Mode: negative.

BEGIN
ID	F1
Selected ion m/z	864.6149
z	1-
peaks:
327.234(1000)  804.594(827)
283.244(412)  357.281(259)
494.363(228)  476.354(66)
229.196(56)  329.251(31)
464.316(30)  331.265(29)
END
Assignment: Probably PC O-40:6, C48H86NO7P, as [M+HCOO]-. RT 11.0 min. Energy setting: 25.
Peak assignments: m/z 229.196 C17H25- | m/z 283.244 C21H31- | m/z 327.234 C22H31O2- | m/z 357.281 C24H37O2- | m/z 476.354 C25H51NO5P- | m/z 494.363 C25H53NO6P- | m/z 804.594 C47H83NO7P-

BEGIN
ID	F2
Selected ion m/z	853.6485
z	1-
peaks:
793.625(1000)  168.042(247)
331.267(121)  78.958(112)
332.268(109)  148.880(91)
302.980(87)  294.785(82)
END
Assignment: Probably SM 42:4;O2, C47H89N2O6P, as [M+HCOO]-. A better scan would help confirm this. RT 11.1 min. Energy setting: 25.
Peak assignments: m/z 168.042 C8H8O4-• | m/z 793.625 C46H86N2O6P-

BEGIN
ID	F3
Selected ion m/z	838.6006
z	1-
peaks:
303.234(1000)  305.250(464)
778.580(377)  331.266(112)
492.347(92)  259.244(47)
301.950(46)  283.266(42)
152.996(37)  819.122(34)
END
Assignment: C47H85NO9P-; most likely C46H84NO7P as [M+HCOO]-. No structure assigned. Likely class: Glycerophospholipids. RT 11.0 min. Energy setting: 25.
Peak assignments: m/z 259.244 C19H31- | m/z 303.234 C20H31O2- | m/z 305.250 C20H33O2- | m/z 331.266 C22H35O2- | m/z 492.347 C25H51NO6P- | m/z 778.580 C45H81NO7P-

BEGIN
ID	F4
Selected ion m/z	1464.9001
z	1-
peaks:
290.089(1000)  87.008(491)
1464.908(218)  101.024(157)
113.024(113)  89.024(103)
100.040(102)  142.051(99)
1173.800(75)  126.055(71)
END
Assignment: C73H130N3O26-; most likely C73H131N3O26 as [M-H]-. No structure assigned. RT 11.1 min. Energy setting: 25.
Peak assignments: m/z 100.040 C4H6NO2- | m/z 113.024 C5H5O3- | m/z 142.051 C6H8NO3- | m/z 290.089 C11H16NO8- | m/z 1173.800 C62H113N2O18- | m/z 1464.908 C73H130N3O26- (precursor)
Structure candidates for C73H131N3O26 [M-H]-, most likely first: 0.30 GM2 d18:1/24:1, CCCCCCCCC=CCCCCCCCCCCCCCC(=O)NC(COC1OC(CO)C(OC2OC(CO)C(OC3OC(CO)C(O)C(O)C3NC(C)=O)C(OC3(C(=O)O)CC(O)C(NC(C)=O)C(C(O)C(O)CO)O3)C2O)C(O)C1O)C(O)C=CCCCCCCCCCCCCC | 0.10 GM2 d20:0/22:2, CCCCCC=CCC=CCCCCCCCCCCCC(=O)NC(COC1OC(CO)C(OC2OC(CO)C(OC3OC(CO)C(O)C(O)C3NC(C)=O)C(OC3(C(=O)O)CC(O)C(NC(C)=O)C(C(O)C(O)CO)O3)C2O)C(O)C1O)C(O)CCCCCCCCCCCCCCCCC | 0.60 other

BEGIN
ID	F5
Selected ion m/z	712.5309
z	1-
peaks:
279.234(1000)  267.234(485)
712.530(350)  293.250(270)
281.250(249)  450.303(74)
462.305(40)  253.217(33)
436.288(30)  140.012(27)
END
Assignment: Best ion formula, uncertain: C40H75NO7P-. RT 11.1 min. Energy setting: 25.
Peak assignments: m/z 267.234 C17H31O2- | m/z 279.234 C18H31O2- | m/z 281.250 C18H33O2- | m/z 293.250 C19H33O2- | m/z 712.530 C40H75NO7P- (precursor)

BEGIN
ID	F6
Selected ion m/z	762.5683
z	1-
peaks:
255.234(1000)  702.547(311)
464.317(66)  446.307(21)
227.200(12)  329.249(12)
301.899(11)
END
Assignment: C41H81NO9P-; most likely C40H80NO7P as [M+HCOO]-. No structure assigned. Likely class: Glycerophospholipids. RT 11.1 min. Energy setting: 25.
Peak assignments: m/z 255.234 C16H31O2- | m/z 464.317 C23H47NO6P- | m/z 702.547 C39H77NO7P-

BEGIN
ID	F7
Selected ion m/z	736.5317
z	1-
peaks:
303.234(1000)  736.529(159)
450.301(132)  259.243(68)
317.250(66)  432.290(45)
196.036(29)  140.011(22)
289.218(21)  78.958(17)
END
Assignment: Best ion formula, uncertain: C42H75NO7P-. RT 11.0 min. Energy setting: 25.
Peak assignments: m/z 259.243 C19H31- | m/z 303.234 C20H31O2- | m/z 317.250 C21H33O2- | m/z 432.290 C22H43NO5P- | m/z 450.301 C22H45NO6P- | m/z 736.529 C42H75NO7P- (precursor)

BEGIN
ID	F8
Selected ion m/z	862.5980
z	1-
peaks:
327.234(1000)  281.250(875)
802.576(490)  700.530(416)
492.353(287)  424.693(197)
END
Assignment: C49H85NO9P-; most likely C48H84NO7P as [M+HCOO]-. No structure assigned. Likely class: Glycerophospholipids. A better scan would help confirm this. RT 11.1 min. Energy setting: 25.
Peak assignments: m/z 281.250 C18H33O2- | m/z 327.234 C22H31O2- | m/z 700.530 C39H75NO7P- | m/z 802.576 C47H81NO7P-

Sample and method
Organism or sample type: Homo sapiens
MS platform: ABI Sciex 6600 TripleTOF
Preparation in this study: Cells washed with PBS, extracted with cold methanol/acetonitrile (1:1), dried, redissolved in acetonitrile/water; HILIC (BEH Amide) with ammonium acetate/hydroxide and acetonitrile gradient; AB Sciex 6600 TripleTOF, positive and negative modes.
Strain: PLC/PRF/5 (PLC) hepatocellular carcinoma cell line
Genotype: wild type
Material: Cultured cells
Run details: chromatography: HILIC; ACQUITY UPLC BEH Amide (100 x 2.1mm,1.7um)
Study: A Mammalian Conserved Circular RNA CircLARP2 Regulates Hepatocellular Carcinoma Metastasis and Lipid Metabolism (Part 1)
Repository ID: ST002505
